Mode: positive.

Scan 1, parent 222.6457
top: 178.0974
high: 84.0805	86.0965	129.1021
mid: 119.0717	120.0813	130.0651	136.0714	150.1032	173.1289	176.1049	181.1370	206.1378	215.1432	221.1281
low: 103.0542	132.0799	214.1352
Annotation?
No confident formula. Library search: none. Elutes at 62 s.

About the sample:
Sample origin: Eggerthella lenta
Acquired on: maXis
Preparation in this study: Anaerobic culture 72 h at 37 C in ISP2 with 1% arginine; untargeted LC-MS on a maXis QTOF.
Run details: time: 72 h; strain: 1356FAA; setting: anaerobic, 37 C; method: maXis; medium: ISP2 with 1% arginine
Project: UCSF E lenta cultures of 30 isolates
